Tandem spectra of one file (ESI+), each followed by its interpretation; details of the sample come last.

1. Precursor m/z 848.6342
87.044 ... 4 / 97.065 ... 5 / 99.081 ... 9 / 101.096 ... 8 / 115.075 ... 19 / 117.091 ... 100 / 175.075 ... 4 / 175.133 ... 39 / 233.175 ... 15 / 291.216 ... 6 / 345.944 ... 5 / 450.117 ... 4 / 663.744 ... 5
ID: [M+NH4]+ of C42H86O15, probably CC(O)COC(C)COC(C)COC(C)COC(C)COC(C)COC(C)COC(C)COC(C)COC(C)COC(C)COC(C)COC(C)COC(C)CO. Class: Organooxygen compounds. Eluted at 358 s.
Candidates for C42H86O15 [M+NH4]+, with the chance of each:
CC(O)COC(C)COC(C)COC(C)COC(C)COC(C)COC(C)COC(C)COC(C)COC(C)COC(C)COC(C)COC(C)COC(C)CO, p=0.78
other, p=0.22
Fragment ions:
291.216 C15H31O5+
233.175 C12H25O4+
175.133 C9H19O3+
117.091 C6H13O2+
115.075 C6H11O2+
101.096 C6H13O+
99.081 C6H11O+
97.065 C6H9O+

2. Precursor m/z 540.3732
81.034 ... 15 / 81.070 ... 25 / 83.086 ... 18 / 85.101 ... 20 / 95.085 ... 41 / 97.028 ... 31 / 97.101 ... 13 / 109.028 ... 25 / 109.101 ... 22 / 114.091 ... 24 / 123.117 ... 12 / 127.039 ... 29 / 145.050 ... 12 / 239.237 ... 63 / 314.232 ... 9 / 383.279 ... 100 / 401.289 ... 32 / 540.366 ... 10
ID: Ion formula C26H54NO10+; adduct and structure open. Eluted at 359 s.
Fragment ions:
239.237 C16H31O+
145.050 C6H9O4+
127.039 C6H7O3+
123.117 C9H15+
109.101 C8H13+
109.028 C6H5O2+
97.101 C7H13+
97.028 C5H5O2+
95.085 C7H11+
85.101 C6H13+
83.086 C6H11+
81.070 C6H9+
81.034 C5H5O+

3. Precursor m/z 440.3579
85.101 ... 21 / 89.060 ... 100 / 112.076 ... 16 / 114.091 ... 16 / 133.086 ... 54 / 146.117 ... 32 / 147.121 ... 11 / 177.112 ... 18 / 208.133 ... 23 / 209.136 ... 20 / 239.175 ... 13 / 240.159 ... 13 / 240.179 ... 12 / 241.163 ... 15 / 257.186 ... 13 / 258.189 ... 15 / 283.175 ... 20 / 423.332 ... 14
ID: Ion formula C25H47N2O4+; adduct and structure open. What was isolated is the M+1 isotope of that ion. Eluted at 359 s.

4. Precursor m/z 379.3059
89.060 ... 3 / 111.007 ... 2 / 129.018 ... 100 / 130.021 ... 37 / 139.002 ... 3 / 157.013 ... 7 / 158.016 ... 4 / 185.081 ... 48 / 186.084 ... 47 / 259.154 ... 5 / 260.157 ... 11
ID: Ion formula C20H43O6+; adduct and structure open. This scan alone may not settle the call. Eluted at 360 s.

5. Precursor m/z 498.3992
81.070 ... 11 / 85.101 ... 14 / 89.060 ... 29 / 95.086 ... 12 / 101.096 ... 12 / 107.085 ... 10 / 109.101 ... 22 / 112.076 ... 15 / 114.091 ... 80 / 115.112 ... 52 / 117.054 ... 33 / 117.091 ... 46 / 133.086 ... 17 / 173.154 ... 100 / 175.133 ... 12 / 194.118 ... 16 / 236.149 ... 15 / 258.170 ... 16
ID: Ion formula C25H56NO8+; adduct and structure open. Class: Organooxygen compounds. This scan alone may not settle the call. Eluted at 360 s.
Fragment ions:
258.170 C13H24NO4+
236.149 C10H22NO5+
194.118 C11H16NO2+
175.133 C9H19O3+
173.154 C10H21O2+
133.086 C6H13O3+
117.091 C6H13O2+
117.054 C5H9O3+
115.112 C7H15O+
109.101 C8H13+
107.085 C8H11+
101.096 C6H13O+
95.086 C7H11+
89.060 C4H9O2+
85.101 C6H13+
81.070 C6H9+

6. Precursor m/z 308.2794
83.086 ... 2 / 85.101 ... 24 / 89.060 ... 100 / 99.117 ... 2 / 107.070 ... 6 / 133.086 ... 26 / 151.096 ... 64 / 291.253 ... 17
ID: [M+NH4]+ of C16H34O4; a weak lead is 2-[2-(2-decoxyethoxy)ethoxy]ethanol, CCCCCCCCCCOCCOCCOCCO or something close to it. Class: Organooxygen compounds. Eluted at 360 s.
Candidates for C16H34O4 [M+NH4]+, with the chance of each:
2-[2-(2-decoxyethoxy)ethoxy]ethanol, CCCCCCCCCCOCCOCCOCCO, p=0.56
2-[2-[2-(8-methylnonoxy)ethoxy]ethoxy]ethanol, CC(C)CCCCCCCOCCOCCOCCO, p=0.11
other, p=0.33
Fragment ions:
291.253 C16H35O4+ loss of NH3
151.096 C6H15O4+
107.070 C4H11O3+
85.101 C6H13+

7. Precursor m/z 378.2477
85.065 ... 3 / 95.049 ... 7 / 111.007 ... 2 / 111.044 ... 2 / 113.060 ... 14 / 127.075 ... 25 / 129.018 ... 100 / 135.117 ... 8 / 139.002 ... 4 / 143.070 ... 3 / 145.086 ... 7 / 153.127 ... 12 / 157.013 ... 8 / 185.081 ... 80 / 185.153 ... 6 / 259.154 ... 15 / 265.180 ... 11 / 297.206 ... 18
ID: [M+NH4]+ of C18H32O7; best candidate, uncertain: Tributyl citrate, CCCCOC(=O)CC(O)(CC(=O)OCCCC)C(=O)OCCCC. Class: Carboxylic acids and derivatives. Eluted at 362 s.
Candidates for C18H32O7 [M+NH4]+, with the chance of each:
Tributyl citrate, CCCCOC(=O)CC(O)(CC(=O)OCCCC)C(=O)OCCCC, p=0.58
tris(2-methylpropyl) 2-hydroxypropane-1,2,3-tricarboxylate, CC(C)COC(=O)CC(O)(CC(=O)OCC(C)C)C(=O)OCC(C)C, p=0.10
CCCCOC(=O)CC(O)(CC(=O)OCC(C)C)C(=O)OCC(C)C, p=0.04
other, p=0.28
Fragment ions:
297.206 C17H29O4+ loss of CH7NO3
265.180 C16H25O3+
259.154 C13H23O5+
185.153 C11H21O2+
185.081 C9H13O4+
157.013 C6H5O5+
153.127 C10H17O+
145.086 C7H13O3+
135.117 C10H15+
129.018 C5H5O4+
127.075 C7H11O2+
113.060 C6H9O2+
95.049 C6H7O+

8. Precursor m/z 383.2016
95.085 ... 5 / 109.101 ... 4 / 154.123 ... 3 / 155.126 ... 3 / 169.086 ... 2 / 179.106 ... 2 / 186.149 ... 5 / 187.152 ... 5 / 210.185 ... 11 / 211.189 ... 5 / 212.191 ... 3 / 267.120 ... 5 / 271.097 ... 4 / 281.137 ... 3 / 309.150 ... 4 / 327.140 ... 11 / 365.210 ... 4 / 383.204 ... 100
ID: Neutral losses: C4H8 to 327.140. By mass alone: 154.123 C9H16NO+, 109.101 C8H13+, 95.085 C7H11+. Eluted at 363 s.

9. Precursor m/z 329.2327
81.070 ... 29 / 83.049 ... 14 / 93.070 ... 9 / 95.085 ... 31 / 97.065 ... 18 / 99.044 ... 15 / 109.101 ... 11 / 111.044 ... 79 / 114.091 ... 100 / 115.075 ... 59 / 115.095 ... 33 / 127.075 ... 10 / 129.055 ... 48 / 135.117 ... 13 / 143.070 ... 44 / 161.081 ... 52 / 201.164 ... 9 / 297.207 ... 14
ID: Ion C18H33O5+, likely [M+H]+ of C18H32O5; structure open. Eluted at 364 s.
Fragment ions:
297.207 C17H29O4+ loss of CH4O
201.164 C15H21+
161.081 C7H13O4+
143.070 C7H11O3+
135.117 C10H15+
129.055 C6H9O3+
127.075 C7H11O2+
115.075 C6H11O2+
111.044 C6H7O2+
109.101 C8H13+
99.044 C5H7O2+
97.065 C6H9O+
95.085 C7H11+
93.070 C7H9+
83.049 C5H7O+
81.070 C6H9+

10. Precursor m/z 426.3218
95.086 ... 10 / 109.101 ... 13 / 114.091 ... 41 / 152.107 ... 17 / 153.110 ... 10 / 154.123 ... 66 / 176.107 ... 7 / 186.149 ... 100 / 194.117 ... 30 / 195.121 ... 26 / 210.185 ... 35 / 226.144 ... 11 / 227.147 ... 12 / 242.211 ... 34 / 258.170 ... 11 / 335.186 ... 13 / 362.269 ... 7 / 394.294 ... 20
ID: Tentative composition C24H44NO5+. Eluted at 364 s.
Fragment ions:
394.294 C23H40NO4+ loss of CH4O
362.269 C22H36NO3+ loss of C2H8O2
258.170 C13H24NO4+
242.211 C14H28NO2+
226.144 C12H20NO3+
210.185 C13H24NO+
194.117 C11H16NO2+
186.149 C10H20NO2+
176.107 C11H14NO+
154.123 C9H16NO+
152.107 C9H14NO+
114.091 C6H12NO+
109.101 C8H13+
95.086 C7H11+

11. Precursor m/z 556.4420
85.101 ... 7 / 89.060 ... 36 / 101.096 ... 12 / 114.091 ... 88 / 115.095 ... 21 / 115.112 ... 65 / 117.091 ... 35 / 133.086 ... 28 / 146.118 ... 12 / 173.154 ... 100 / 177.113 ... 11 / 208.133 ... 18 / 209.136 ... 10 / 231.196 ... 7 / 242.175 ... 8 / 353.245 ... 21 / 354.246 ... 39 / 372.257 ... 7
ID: Tentative composition C28H62NO9+. Class: Organooxygen compounds. Eluted at 366 s.
Fragment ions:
242.175 C13H24NO3+
231.196 C13H27O3+
208.133 C12H18NO2+
177.113 C8H17O4+
173.154 C10H21O2+
133.086 C6H13O3+
117.091 C6H13O2+
115.112 C7H15O+
101.096 C6H13O+
89.060 C4H9O2+
85.101 C6H13+

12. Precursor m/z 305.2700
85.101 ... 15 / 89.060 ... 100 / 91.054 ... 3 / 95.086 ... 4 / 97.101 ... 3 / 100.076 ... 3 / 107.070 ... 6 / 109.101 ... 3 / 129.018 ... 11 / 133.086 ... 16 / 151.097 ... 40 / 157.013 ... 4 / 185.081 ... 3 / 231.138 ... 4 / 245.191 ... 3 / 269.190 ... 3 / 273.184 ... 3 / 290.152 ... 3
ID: [M+H]+ of C17H36O4; a weak lead is 2-[2-(2-undecoxyethoxy)ethoxy]ethanol, CCCCCCCCCCCOCCOCCOCCO or something close to it. Class: Organooxygen compounds. Eluted at 367 s.
Candidates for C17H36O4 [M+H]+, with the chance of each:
2-[2-(2-undecoxyethoxy)ethoxy]ethanol, CCCCCCCCCCCOCCOCCOCCO, p=0.69
2-[2-[2-(8-methyldecoxy)ethoxy]ethoxy]ethanol, CCC(C)CCCCCCCOCCOCCOCCO, p=0.03
other, p=0.28
Fragment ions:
151.097 C6H15O4+
107.070 C4H11O3+
85.101 C6H13+

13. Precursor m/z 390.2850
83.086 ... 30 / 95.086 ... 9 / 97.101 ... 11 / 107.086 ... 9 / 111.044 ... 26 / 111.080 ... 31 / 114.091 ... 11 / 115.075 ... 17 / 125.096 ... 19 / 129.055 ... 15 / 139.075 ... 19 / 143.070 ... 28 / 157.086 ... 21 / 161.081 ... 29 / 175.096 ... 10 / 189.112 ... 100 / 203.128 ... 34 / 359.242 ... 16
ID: Ion C20H40NO6+, likely [M+NH4]+ of C20H36O6; structure open. Eluted at 367 s.
Fragment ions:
359.242 C19H35O6+ loss of CH5N
203.128 C10H19O4+
189.112 C9H17O4+
175.096 C8H15O4+
161.081 C7H13O4+
157.086 C8H13O3+
143.070 C7H11O3+
139.075 C8H11O2+
129.055 C6H9O3+
125.096 C8H13O+
115.075 C6H11O2+
111.080 C7H11O+
111.044 C6H7O2+
107.086 C8H11+
97.101 C7H13+
95.086 C7H11+
83.086 C6H11+

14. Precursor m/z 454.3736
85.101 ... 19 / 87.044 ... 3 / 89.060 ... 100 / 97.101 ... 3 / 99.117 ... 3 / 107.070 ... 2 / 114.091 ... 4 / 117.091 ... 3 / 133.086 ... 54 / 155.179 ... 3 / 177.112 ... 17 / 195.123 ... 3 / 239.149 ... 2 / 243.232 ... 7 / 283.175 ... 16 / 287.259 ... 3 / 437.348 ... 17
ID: [M+NH4]+ of C23H48O7; a weak lead is CCCCCCCCCCCOCCOCCOCCOCCOCCOCCO or something close to it. Class: Organooxygen compounds. Eluted at 369 s.
Candidates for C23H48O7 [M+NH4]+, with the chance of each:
CCCCCCCCCCCOCCOCCOCCOCCOCCOCCO, p=0.66
other, p=0.34
Fragment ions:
437.348 C23H49O7+ loss of NH3
283.175 C12H27O7+
243.232 C15H31O2+
177.112 C8H17O4+
133.086 C6H13O3+
89.060 C4H9O2+
85.101 C6H13+

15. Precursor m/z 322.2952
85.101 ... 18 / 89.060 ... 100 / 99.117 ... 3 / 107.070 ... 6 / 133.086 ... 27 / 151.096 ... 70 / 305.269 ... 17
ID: [M+NH4]+ of C17H36O4; a weak lead is 2-[2-(2-undecoxyethoxy)ethoxy]ethanol, CCCCCCCCCCCOCCOCCOCCO or something close to it. Class: Organooxygen compounds. Eluted at 370 s.
Candidates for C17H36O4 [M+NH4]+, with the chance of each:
2-[2-(2-undecoxyethoxy)ethoxy]ethanol, CCCCCCCCCCCOCCOCCOCCO, p=0.69
2-[2-[2-(9-methyldecoxy)ethoxy]ethoxy]ethanol, CC(C)CCCCCCCCOCCOCCOCCO, p=0.07
other, p=0.24
Fragment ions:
305.269 C17H37O4+ loss of NH3
151.096 C6H15O4+
107.070 C4H11O3+
85.101 C6H13+

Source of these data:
Source given for the study: environmental samples
Acquired on: Q Exactive
Method: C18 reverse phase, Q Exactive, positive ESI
Extract: solid phase extraction (PPL), methanol
Material: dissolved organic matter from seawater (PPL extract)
Title: Lab ETNP 2017 and 2018
Repository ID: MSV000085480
